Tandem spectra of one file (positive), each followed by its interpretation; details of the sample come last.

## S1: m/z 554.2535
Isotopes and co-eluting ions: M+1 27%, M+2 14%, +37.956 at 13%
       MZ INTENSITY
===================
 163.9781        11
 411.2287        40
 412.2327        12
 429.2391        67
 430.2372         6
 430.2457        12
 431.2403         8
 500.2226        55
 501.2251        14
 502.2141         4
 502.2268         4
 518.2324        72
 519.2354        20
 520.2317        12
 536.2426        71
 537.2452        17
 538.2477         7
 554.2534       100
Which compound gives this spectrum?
Tentative composition C26H45KNO7S+. Another ion of the same compound would help confirm this. Retention time: 292 s. Collision energy 15.

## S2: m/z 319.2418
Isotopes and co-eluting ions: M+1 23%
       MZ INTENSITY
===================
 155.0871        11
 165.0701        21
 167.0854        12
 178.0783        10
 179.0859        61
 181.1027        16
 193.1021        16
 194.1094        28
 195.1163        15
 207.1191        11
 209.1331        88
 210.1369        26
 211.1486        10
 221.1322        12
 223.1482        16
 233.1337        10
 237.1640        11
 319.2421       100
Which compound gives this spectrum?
Tentative composition C24H31+. Another ion of the same compound would help confirm this. Retention time: 305 s. Collision energy 15.
Peak assignments: m/z 319.2421 precursor; m/z 237.1640 C18H21+ (C6H10 lost); m/z 233.1337 C18H17+ (C6H14 lost); m/z 223.1482 C17H19+ (C7H12 lost); m/z 221.1322 C17H17+ (C7H14 lost); m/z 211.1486 C16H19+ (C8H12 lost); m/z 209.1331 C16H17+ (C8H14 lost); m/z 194.1094 C15H14+•; m/z 193.1021 C15H13+ (C9H18 lost); m/z 179.0859 C14H11+ (C10H20 lost); m/z 178.0783 C14H10+•; m/z 167.0854 C13H11+ (C11H20 lost); m/z 165.0701 C13H9+ (C11H22 lost)

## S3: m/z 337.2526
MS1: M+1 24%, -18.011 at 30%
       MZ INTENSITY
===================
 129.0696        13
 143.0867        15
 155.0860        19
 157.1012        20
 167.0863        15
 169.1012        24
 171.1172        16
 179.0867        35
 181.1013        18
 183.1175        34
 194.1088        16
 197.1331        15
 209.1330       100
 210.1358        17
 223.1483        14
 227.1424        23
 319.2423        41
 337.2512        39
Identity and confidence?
Likely calcium adduct ion: CaC18H37N2O+. Retention time: 330 s. Collision energy 15.

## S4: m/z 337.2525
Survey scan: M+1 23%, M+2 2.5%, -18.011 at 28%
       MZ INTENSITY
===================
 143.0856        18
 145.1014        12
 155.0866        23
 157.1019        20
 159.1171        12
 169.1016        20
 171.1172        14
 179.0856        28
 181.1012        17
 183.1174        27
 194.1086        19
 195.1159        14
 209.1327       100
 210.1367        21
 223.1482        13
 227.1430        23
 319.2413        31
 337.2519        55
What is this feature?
Likely calcium adduct ion: CaC18H37N2O+. Retention time: 278 s. Collision energy 15.

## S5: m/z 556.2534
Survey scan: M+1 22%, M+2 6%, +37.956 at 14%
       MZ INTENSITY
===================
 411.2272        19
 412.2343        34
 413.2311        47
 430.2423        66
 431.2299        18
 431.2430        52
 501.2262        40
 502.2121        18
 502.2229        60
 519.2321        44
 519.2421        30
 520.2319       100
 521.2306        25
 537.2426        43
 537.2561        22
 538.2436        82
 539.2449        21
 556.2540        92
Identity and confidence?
Precursor loses H2O to 538.2436, 3 H2O to 502.2229. Tentative formulas, best first: C30H37F2N3O3P+ 0.12. Retention time: 287 s. Collision energy 15.

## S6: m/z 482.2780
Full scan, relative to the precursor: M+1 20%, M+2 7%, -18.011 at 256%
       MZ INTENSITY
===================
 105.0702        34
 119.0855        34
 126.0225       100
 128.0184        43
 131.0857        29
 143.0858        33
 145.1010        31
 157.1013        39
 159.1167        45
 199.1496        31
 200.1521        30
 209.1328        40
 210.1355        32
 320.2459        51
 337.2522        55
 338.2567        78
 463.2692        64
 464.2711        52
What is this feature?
Precursor loses H2O to 464.2711. Small ions: 159.1167 C12H15+, 157.1013 C12H13+, 145.1010 C11H13+, 143.0858 C11H11+, 131.0857 C10H11+, 119.0855 C9H11+, 105.0702 C8H9+. Retention time: 302 s. Collision energy 15.

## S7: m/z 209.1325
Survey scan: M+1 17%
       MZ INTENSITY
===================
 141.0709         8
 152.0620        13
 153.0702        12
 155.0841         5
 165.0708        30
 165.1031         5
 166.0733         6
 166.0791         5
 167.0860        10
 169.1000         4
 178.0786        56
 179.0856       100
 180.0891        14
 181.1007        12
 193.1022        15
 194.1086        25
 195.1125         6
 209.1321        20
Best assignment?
Tentative composition C16H17+. Another ion of the same compound would help confirm this. Retention time: 234 s. Collision energy 15.
Peak assignments: m/z 209.1321 precursor; m/z 194.1086 C15H14+•; m/z 193.1022 C15H13+ (CH4 lost); m/z 181.1007 C14H13+ (C2H4 lost); m/z 179.0856 C14H11+ (C2H6 lost); m/z 167.0860 C13H11+ (C3H6 lost); m/z 165.0708 C13H9+ (C3H8 lost); m/z 153.0702 C12H9+ (C4H8 lost); m/z 152.0620 C12H8+•; m/z 141.0709 C11H9+ (C5H8 lost)

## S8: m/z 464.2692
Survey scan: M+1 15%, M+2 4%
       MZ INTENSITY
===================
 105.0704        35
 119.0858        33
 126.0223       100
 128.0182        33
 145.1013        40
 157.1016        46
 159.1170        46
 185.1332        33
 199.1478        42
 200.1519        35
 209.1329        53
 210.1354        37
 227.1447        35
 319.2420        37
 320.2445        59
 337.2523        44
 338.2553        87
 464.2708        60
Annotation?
Small ions: 159.1170 C12H15+, 157.1016 C12H13+, 145.1013 C11H13+, 119.0858 C9H11+, 105.0704 C8H9+. Retention time: 326 s. Collision energy 15.

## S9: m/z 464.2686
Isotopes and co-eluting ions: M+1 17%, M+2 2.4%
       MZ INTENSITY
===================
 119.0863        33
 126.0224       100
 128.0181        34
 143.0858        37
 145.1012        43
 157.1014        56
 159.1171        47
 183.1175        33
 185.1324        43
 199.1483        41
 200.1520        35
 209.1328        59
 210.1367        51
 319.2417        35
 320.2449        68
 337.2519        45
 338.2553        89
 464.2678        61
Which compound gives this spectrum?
Small ions: 159.1171 C12H15+, 157.1014 C12H13+, 145.1012 C11H13+, 143.0858 C11H11+, 119.0863 C9H11+. Retention time: 276 s. Collision energy 15.

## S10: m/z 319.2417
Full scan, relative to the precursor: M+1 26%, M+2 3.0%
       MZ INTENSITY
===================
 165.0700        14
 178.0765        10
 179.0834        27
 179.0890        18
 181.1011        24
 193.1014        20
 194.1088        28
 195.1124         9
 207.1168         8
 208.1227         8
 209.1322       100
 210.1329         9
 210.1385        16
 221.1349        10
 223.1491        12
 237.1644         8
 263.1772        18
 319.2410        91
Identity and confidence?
Tentative composition C24H31+. Another ion of the same compound would help confirm this. Retention time: 323 s. Collision energy 15.
Peak assignments: m/z 319.2410 precursor; m/z 237.1644 C18H21+ (C6H10 lost); m/z 223.1491 C17H19+ (C7H12 lost); m/z 209.1322 C16H17+ (C8H14 lost); m/z 207.1168 C16H15+ (C8H16 lost); m/z 194.1088 C15H14+•; m/z 193.1014 C15H13+ (C9H18 lost); m/z 181.1011 C14H13+ (C10H18 lost); m/z 165.0700 C13H9+ (C11H22 lost)

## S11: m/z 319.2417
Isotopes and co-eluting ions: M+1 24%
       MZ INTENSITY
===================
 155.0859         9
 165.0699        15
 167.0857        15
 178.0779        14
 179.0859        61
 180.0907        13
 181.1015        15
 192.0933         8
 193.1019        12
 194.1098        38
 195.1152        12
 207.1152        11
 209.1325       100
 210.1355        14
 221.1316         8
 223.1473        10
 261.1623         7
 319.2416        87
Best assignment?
Tentative composition C24H31+. Another ion of the same compound would help confirm this. Retention time: 287 s. Collision energy 15.
Peak assignments: m/z 319.2416 precursor; m/z 209.1325 C16H17+ (C8H14 lost); m/z 194.1098 C15H14+•; m/z 193.1019 C15H13+ (C9H18 lost); m/z 181.1015 C14H13+ (C10H18 lost); m/z 179.0859 C14H11+ (C10H20 lost); m/z 178.0779 C14H10+•; m/z 167.0857 C13H11+ (C11H20 lost); m/z 165.0699 C13H9+ (C11H22 lost); m/z 155.0859 C12H11+ (C12H20 lost)

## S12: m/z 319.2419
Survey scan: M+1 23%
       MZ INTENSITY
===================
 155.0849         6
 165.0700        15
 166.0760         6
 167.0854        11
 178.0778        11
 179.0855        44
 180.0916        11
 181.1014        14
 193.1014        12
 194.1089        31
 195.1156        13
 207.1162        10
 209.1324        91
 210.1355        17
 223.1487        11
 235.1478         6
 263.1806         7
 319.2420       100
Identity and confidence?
Tentative composition C24H31+. Another ion of the same compound would help confirm this. Retention time: 255 s. Collision energy 15.
Peak assignments: m/z 319.2420 precursor; m/z 263.1806 C20H23+ (C4H8 lost); m/z 235.1478 C18H19+ (C6H12 lost); m/z 223.1487 C17H19+ (C7H12 lost); m/z 209.1324 C16H17+ (C8H14 lost); m/z 194.1089 C15H14+•; m/z 193.1014 C15H13+ (C9H18 lost); m/z 181.1014 C14H13+ (C10H18 lost); m/z 179.0855 C14H11+ (C10H20 lost); m/z 178.0778 C14H10+•; m/z 167.0854 C13H11+ (C11H20 lost); m/z 165.0700 C13H9+ (C11H22 lost); m/z 155.0849 C12H11+ (C12H20 lost)

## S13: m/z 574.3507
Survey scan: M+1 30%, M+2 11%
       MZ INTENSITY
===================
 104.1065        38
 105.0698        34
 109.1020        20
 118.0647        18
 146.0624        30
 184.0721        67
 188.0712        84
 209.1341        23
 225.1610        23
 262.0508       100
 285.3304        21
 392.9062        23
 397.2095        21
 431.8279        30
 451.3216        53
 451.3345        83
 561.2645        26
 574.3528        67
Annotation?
Small ions: 118.0647 C8H8N+, 109.1020 C8H13+, 105.0698 C8H9+. Retention time: 304 s. Collision energy 15.

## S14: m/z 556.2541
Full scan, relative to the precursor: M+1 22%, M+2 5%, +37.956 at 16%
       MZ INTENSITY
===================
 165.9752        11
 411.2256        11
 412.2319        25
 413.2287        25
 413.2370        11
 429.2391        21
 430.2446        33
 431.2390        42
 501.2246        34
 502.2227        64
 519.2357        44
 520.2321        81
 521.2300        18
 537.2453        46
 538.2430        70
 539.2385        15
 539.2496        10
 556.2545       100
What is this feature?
Tentative formulas, best first: C30H37F2N3O3P+ 0.10. Retention time: 236 s. Collision energy 15.

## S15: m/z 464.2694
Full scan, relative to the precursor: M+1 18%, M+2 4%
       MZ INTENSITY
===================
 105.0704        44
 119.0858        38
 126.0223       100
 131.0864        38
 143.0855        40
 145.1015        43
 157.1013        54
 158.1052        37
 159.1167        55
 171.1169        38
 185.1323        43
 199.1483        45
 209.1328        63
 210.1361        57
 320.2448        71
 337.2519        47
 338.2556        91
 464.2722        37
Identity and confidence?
Small ions: 171.1169 C13H15+, 159.1167 C12H15+, 157.1013 C12H13+, 145.1015 C11H13+, 143.0855 C11H11+, 131.0864 C10H11+, 119.0858 C9H11+, 105.0704 C8H9+. Retention time: 293 s. Collision energy 15.

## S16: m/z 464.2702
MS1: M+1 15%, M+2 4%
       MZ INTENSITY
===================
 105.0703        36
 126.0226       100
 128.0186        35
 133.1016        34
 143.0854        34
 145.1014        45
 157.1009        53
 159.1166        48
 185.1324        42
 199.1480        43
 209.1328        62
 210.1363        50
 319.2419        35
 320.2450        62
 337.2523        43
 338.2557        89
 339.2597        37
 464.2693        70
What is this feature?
Small ions: 159.1166 C12H15+, 157.1009 C12H13+, 145.1014 C11H13+, 143.0854 C11H11+, 133.1016 C10H13+, 105.0703 C8H9+. Retention time: 242 s. Collision energy 15.

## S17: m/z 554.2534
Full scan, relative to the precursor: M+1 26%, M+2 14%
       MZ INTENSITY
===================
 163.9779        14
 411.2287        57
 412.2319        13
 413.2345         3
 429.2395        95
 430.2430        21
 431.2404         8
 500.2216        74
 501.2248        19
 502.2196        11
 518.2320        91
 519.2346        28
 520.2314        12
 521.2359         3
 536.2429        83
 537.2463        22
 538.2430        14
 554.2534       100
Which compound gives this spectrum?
Ion formula C26H45KNO7S+; adduct and structure open. Another ion of the same compound would help confirm this. Retention time: 275 s. Collision energy 15.

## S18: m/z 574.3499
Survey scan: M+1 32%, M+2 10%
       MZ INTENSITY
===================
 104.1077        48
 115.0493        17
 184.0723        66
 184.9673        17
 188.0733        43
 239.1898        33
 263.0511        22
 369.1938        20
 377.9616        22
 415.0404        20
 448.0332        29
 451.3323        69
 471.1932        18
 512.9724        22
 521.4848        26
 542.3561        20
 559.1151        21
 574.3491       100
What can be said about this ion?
Tentative composition C29H53NO8P+. Retention time: 289 s. Collision energy 15.

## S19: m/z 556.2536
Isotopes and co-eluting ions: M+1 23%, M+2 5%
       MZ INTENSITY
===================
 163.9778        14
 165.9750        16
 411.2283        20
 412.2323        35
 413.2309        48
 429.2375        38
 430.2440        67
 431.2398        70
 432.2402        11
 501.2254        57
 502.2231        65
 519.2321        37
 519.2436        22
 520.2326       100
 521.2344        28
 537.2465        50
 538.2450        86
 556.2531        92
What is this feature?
Precursor loses H2O to 538.2450, 3 H2O to 502.2231. Tentative formulas, best first: C30H37F2N3O3P+ 0.12. Retention time: 271 s. Collision energy 15.

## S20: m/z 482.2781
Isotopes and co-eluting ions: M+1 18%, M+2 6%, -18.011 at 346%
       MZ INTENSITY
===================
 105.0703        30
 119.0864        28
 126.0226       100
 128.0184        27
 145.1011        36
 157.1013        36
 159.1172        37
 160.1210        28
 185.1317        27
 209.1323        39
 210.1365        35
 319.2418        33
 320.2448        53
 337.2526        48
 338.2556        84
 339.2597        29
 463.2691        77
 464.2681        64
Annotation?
Precursor loses H2O to 464.2681. Small ions: 159.1172 C12H15+, 157.1013 C12H13+, 145.1011 C11H13+, 119.0864 C9H11+, 105.0703 C8H9+. Retention time: 250 s. Collision energy 15.

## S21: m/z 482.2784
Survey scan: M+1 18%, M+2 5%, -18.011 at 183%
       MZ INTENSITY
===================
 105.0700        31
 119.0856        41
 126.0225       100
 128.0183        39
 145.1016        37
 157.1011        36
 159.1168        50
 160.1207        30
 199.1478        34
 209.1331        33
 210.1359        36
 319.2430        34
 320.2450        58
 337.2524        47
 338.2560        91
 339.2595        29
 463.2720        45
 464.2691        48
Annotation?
Precursor loses H2O to 464.2691. Small ions: 159.1168 C12H15+, 157.1011 C12H13+, 145.1016 C11H13+, 119.0856 C9H11+, 105.0700 C8H9+. Retention time: 284 s. Collision energy 15.

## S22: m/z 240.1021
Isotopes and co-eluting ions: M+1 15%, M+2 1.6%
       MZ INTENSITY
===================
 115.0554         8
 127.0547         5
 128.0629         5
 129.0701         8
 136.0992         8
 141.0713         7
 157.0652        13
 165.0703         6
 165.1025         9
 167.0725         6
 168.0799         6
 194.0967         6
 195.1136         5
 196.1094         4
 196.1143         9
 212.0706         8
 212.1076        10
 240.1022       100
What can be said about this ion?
Tentative composition C15H14NO2+. A better scan would help confirm this. Retention time: 314 s. Collision energy 15.
Peak assignments: m/z 240.1022 precursor; m/z 212.1076 C14H14NO+ (CO lost); m/z 212.0706 C13H10NO2+ (C2H4 lost); m/z 194.0967 C14H12N+ (CH2O2 lost); m/z 167.0725 C12H9N+•; m/z 165.0703 C13H9+ (C2H5NO2 lost); m/z 157.0652 C11H9O+ (C4H5NO lost); m/z 129.0701 C10H9+ (C5H5NO2 lost); m/z 128.0629 C10H8+•; m/z 127.0547 C10H7+ (C5H7NO2 lost); m/z 115.0554 C9H7+ (C6H7NO2 lost)

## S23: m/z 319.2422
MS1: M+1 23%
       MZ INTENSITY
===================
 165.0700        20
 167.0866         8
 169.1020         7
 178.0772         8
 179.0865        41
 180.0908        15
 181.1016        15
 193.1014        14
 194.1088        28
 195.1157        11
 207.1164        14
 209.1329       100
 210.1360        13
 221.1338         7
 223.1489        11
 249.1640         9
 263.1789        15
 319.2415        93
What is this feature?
Tentative composition C24H31+. May be an in-source fragment. Retention time: 237 s. Collision energy 15.
Peak assignments: m/z 319.2415 precursor; m/z 263.1789 C20H23+ (C4H8 lost); m/z 249.1640 C19H21+ (C5H10 lost); m/z 223.1489 C17H19+ (C7H12 lost); m/z 221.1338 C17H17+ (C7H14 lost); m/z 209.1329 C16H17+ (C8H14 lost); m/z 194.1088 C15H14+•; m/z 193.1014 C15H13+ (C9H18 lost); m/z 181.1016 C14H13+ (C10H18 lost); m/z 179.0865 C14H11+ (C10H20 lost); m/z 169.1020 C13H13+ (C11H18 lost); m/z 167.0866 C13H11+ (C11H20 lost); m/z 165.0700 C13H9+ (C11H22 lost)

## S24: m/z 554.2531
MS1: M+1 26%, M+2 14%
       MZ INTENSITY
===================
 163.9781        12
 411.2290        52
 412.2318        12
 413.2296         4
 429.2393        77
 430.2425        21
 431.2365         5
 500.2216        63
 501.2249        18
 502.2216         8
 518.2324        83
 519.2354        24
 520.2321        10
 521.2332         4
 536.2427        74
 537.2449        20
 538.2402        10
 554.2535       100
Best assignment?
Tentative composition C26H45KNO7S+. Another ion of the same compound would help confirm this. Retention time: 241 s. Collision energy 15.

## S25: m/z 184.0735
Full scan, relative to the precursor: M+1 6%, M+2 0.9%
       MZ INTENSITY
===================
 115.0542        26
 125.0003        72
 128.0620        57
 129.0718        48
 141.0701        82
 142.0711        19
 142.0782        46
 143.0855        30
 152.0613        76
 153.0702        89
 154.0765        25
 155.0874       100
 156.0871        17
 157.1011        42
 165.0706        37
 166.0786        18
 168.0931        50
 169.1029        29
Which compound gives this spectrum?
Tentative composition C5H15NO4P+. A better scan would help confirm this. Some main peaks are unassigned, so the spectrum may be mixed. Retention time: 233 s. Collision energy 15.

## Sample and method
MS platform: Waters SYNAPT G2-S
